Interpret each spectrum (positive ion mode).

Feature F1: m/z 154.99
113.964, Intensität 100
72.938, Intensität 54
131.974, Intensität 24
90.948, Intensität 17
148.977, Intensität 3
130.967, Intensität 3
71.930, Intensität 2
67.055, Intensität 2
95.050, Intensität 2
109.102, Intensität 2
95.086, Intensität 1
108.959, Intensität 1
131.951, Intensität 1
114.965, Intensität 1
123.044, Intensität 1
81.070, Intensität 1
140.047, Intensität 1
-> Reads as inorganic or metal-containing ion. tR 3.1 min.

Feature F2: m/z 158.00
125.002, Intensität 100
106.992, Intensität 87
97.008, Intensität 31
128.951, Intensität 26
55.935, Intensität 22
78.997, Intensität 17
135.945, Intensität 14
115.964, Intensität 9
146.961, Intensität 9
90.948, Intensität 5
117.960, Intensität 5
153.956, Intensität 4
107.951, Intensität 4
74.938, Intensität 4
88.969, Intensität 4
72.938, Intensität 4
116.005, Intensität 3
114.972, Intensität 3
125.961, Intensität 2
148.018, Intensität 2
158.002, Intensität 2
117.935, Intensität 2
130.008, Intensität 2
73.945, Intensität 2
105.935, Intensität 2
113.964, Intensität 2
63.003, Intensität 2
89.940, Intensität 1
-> Reads as inorganic or metal-containing ion. tR 3.0 min.

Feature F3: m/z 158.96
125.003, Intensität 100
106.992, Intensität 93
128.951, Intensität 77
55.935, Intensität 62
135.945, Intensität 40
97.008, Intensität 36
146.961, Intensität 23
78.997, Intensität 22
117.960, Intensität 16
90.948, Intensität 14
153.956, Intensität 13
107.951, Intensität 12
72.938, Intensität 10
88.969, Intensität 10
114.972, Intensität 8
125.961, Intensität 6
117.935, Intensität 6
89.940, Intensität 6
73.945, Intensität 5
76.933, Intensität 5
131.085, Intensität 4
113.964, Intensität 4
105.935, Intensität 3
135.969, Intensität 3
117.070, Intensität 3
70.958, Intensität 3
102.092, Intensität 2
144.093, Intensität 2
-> Reads as inorganic or metal-containing ion. tR 3.1 min.

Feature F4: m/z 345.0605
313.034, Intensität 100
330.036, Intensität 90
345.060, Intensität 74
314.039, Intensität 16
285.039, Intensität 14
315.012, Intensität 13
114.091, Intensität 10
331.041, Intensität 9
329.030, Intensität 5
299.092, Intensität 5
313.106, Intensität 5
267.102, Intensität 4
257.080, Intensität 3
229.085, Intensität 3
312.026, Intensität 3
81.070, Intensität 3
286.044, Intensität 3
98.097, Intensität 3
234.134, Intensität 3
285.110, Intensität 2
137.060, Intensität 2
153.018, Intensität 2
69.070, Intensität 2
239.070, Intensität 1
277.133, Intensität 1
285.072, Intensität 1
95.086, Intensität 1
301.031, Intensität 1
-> By mass alone: 114.091 C6H12NO+. tR 3.0 min.

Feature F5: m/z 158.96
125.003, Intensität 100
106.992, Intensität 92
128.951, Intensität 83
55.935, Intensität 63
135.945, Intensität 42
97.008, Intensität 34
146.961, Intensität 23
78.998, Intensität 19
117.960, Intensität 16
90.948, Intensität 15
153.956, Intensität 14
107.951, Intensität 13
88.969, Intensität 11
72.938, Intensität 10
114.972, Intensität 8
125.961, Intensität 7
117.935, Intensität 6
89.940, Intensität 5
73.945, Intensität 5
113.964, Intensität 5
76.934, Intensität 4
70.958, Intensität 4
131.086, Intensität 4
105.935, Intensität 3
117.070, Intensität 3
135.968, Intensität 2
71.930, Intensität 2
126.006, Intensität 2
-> Reads as inorganic or metal-containing ion. tR 3.1 min.

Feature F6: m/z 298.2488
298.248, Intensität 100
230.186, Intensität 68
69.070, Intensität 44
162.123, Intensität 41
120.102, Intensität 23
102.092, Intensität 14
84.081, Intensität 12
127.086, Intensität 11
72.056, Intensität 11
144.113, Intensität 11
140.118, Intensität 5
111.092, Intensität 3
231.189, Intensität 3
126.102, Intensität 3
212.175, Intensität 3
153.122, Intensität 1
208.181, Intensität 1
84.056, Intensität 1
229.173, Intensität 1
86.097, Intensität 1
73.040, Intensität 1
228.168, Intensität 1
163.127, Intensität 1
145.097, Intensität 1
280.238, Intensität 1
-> By mass alone: 162.123 C6H16N3O2+, 144.113 C6H14N3O+, 140.118 C7H14N3+, 127.086 C6H11N2O+, 120.102 C5H14NO2+, 102.092 C5H12NO+, 84.081 C5H10N+, 72.056 C2H6N3+, 69.070 C5H9+. Commonly read as 84.081 (lysine or pipecolate immonium), though other structures fit. tR 3.0 min.

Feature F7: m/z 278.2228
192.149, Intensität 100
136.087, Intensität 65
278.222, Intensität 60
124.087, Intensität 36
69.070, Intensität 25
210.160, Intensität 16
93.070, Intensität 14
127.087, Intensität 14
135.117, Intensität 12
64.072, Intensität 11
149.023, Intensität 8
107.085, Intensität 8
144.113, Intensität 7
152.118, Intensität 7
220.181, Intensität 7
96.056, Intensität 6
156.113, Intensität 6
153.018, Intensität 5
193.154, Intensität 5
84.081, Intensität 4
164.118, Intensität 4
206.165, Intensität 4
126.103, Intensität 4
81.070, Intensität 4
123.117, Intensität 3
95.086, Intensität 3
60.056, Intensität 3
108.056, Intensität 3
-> By mass alone: 156.113 C7H14N3O+, 152.118 C8H14N3+, 144.113 C6H14N3O+, 136.087 C7H10N3+, 135.117 C10H15+, 127.087 C6H11N2O+, 124.087 C6H10N3+, 107.085 C8H11+, 96.056 C4H6N3+, 93.070 C7H9+, 69.070 C5H9+. tR 3.1 min.

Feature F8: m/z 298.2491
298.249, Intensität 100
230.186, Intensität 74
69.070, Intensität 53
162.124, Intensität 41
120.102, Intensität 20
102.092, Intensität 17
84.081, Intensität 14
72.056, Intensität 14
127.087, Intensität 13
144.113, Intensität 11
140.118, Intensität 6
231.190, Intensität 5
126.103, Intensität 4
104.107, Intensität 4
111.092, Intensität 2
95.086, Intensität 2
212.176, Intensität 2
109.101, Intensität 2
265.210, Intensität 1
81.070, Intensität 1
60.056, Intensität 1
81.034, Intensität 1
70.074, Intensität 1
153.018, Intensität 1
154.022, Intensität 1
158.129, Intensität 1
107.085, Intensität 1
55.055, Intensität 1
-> By mass alone: 162.124 C6H16N3O2+, 144.113 C6H14N3O+, 140.118 C7H14N3+, 127.087 C6H11N2O+, 126.103 C6H12N3+, 120.102 C5H14NO2+, 102.092 C5H12NO+, 84.081 C5H10N+, 72.056 C2H6N3+, 69.070 C5H9+. Commonly read as 84.081 (lysine or pipecolate immonium), though other structures fit. tR 3.1 min.

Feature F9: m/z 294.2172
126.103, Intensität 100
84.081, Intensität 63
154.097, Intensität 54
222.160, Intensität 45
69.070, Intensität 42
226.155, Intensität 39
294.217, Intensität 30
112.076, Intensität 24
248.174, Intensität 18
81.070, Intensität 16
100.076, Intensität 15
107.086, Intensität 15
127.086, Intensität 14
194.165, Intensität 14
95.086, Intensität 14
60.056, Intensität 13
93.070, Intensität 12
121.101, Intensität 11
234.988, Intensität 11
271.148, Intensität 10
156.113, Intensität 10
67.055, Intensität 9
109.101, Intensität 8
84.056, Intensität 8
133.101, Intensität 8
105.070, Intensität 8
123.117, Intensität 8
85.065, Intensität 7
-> By mass alone: 156.113 C7H14N3O+, 154.097 C7H12N3O+, 133.101 C10H13+, 126.103 C6H12N3+, 123.117 C9H15+, 121.101 C9H13+, 112.076 C6H10NO+, 109.101 C8H13+, 107.086 C8H11+, 105.070 C8H9+, 100.076 C5H10NO+, 95.086 C7H11+, 93.070 C7H9+, 85.065 C5H9O+, 84.081 C5H10N+, 84.056 C3H6N3+, 81.070 C6H9+, 69.070 C5H9+, 67.055 C5H7+. Commonly read as 84.081 (lysine or pipecolate immonium), though other structures fit. tR 3.0 min.

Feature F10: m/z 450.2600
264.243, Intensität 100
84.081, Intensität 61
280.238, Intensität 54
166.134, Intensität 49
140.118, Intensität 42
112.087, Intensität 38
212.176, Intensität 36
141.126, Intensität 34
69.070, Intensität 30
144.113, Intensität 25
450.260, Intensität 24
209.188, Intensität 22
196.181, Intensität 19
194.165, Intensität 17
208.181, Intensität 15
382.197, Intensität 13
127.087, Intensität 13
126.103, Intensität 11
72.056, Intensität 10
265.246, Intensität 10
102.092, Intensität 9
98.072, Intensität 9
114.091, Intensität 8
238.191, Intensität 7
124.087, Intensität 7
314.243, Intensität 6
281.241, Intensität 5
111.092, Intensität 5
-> By mass alone: 166.134 C9H16N3+, 144.113 C6H14N3O+, 140.118 C7H14N3+, 127.087 C6H11N2O+, 126.103 C6H12N3+, 124.087 C6H10N3+, 114.091 C6H12NO+, 112.087 C5H10N3+, 102.092 C5H12NO+, 98.072 C4H8N3+, 84.081 C5H10N+, 72.056 C2H6N3+, 69.070 C5H9+. Commonly read as 84.081 (lysine or pipecolate immonium), though other structures fit. tR 3.1 min.

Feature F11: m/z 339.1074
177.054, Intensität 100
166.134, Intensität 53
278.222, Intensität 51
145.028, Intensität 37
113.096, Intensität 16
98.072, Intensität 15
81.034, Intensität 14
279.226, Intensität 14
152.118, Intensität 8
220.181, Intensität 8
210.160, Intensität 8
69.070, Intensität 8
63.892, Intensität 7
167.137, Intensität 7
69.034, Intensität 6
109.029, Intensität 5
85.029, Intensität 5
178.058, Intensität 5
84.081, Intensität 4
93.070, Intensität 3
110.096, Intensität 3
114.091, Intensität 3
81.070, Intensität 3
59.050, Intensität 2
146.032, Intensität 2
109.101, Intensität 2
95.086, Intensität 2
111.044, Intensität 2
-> By mass alone: 152.118 C8H14N3+, 113.096 C7H13O+, 109.029 C6H5O2+, 98.072 C4H8N3+, 85.029 C4H5O2+, 81.034 C5H5O+, 69.070 C5H9+, 69.034 C4H5O+. tR 3.1 min.

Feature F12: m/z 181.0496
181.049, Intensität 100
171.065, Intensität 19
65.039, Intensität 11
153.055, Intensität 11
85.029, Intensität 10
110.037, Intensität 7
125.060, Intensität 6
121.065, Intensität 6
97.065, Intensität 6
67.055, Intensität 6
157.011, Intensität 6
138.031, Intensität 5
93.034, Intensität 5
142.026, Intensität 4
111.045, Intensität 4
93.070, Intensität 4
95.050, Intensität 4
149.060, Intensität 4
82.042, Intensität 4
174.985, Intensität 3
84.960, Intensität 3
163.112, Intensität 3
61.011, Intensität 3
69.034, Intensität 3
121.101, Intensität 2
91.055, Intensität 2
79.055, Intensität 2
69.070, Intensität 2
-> By mass alone: 153.055 C8H9O3+, 125.060 C7H9O2+, 121.065 C8H9O+, 111.045 C6H7O2+, 95.050 C6H7O+, 93.070 C7H9+, 93.034 C6H5O+, 91.055 C7H7+, 85.029 C4H5O2+, 79.055 C6H7+, 69.070 C5H9+, 69.034 C4H5O+, 67.055 C5H7+, 65.039 C5H5+. tR 3.0 min.

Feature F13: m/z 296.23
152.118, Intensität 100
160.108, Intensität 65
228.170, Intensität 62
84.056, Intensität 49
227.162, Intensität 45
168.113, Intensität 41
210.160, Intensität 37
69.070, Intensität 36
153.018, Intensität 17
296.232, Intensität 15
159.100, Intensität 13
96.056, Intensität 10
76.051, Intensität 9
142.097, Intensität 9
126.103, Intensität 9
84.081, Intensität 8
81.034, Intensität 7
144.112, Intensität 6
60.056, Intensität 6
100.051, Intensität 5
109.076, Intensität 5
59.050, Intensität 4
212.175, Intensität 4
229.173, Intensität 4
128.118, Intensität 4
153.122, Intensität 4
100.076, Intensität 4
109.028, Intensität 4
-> By mass alone: 160.108 C6H14N3O2+, 96.056 C4H6N3+, 84.081 C5H10N+, 84.056 C3H6N3+, 81.034 C5H5O+, 69.070 C5H9+. tR 3.0 min.

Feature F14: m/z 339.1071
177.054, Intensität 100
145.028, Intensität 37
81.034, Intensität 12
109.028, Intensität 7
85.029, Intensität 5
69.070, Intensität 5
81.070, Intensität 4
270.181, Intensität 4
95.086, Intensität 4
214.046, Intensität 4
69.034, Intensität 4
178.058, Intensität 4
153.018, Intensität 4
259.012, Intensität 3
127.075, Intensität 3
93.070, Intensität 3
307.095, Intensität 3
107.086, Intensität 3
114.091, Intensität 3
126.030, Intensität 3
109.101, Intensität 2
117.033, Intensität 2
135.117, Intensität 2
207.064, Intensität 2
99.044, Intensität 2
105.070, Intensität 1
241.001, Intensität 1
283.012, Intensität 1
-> By mass alone: 109.028 C6H5O2+, 81.034 C5H5O+. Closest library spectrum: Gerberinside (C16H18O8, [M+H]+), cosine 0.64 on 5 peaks; too weak to name it. tR 3.1 min.

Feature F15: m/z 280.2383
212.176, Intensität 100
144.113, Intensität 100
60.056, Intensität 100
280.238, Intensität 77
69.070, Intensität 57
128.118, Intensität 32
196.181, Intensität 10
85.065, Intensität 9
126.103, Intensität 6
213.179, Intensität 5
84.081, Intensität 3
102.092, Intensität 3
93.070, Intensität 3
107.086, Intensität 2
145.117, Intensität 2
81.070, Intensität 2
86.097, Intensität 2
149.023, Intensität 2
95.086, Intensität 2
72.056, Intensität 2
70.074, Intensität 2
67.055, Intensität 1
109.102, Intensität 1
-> By mass alone: 144.113 C6H14N3O+, 128.118 C6H14N3+, 126.103 C6H12N3+, 85.065 C5H9O+, 69.070 C5H9+. tR 3.0 min.

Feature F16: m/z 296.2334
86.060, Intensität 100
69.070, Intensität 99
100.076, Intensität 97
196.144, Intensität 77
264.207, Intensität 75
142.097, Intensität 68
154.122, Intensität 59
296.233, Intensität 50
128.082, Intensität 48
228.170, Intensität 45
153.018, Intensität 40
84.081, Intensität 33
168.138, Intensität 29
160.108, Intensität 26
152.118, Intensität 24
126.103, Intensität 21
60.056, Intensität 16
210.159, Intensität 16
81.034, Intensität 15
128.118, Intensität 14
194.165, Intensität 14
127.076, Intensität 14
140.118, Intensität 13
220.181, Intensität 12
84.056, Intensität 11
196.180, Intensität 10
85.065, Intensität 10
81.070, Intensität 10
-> By mass alone: 168.138 C10H18NO+, 160.108 C6H14N3O2+, 152.118 C8H14N3+, 142.097 C6H12N3O+, 140.118 C7H14N3+, 128.118 C6H14N3+, 128.082 C5H10N3O+, 127.076 C7H11O2+, 126.103 C6H12N3+, 100.076 C5H10NO+, 86.060 C4H8NO+, 85.065 C5H9O+, 84.081 C5H10N+, 84.056 C3H6N3+, 81.070 C6H9+, 81.034 C5H5O+, 69.070 C5H9+. Commonly read as 84.081 (lysine or pipecolate immonium), though other structures fit. tR 3.1 min.

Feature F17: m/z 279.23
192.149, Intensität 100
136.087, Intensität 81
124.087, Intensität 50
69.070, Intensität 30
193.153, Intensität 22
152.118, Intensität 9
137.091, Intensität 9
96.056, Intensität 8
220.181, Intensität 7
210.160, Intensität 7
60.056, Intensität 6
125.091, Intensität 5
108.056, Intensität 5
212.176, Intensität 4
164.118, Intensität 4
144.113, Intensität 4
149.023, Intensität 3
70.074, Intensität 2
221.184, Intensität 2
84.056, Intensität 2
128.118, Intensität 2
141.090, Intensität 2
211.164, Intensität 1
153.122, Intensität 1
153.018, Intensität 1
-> By mass alone: 152.118 C8H14N3+, 136.087 C7H10N3+, 124.087 C6H10N3+, 96.056 C4H6N3+, 69.070 C5H9+. tR 3.1 min.

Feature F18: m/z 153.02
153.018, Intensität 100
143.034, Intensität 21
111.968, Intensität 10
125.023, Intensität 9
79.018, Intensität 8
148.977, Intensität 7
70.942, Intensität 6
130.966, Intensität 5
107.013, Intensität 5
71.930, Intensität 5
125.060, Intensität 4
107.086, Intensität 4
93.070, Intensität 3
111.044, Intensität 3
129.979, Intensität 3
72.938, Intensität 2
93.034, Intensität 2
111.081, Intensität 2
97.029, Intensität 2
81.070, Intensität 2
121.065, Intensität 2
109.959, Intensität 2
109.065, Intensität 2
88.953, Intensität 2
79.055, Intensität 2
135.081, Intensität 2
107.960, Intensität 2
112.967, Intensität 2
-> By mass alone: 125.023 C6H5O3+, 97.029 C5H5O2+, 93.034 C6H5O+, 79.018 C5H3O+. tR 3.1 min.

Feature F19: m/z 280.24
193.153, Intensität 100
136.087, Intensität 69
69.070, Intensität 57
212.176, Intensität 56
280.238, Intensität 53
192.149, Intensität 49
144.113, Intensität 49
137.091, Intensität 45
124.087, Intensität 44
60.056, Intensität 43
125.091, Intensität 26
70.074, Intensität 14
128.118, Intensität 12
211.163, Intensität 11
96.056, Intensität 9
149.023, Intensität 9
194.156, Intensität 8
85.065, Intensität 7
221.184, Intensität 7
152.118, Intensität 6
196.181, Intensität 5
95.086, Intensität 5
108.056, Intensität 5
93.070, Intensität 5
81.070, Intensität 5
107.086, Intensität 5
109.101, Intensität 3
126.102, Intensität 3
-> By mass alone: 152.118 C8H14N3+, 144.113 C6H14N3O+, 136.087 C7H10N3+, 128.118 C6H14N3+, 124.087 C6H10N3+, 108.056 C5H6N3+, 96.056 C4H6N3+, 95.086 C7H11+, 93.070 C7H9+, 85.065 C5H9O+, 69.070 C5H9+. tR 3.1 min.

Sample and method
Sample origin: Euphorbiaceae
Instrument: Q-Exactive Plus
Preparation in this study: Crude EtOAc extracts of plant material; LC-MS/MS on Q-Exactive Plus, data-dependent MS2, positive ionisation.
Setting: New Caledonia
Method: Q-Exactive Plus, ddMS2, positive mode
Material: plant crude extract
Extract: ethyl acetate
Project: New Caledonian Euphorbiaceae part2
MassIVE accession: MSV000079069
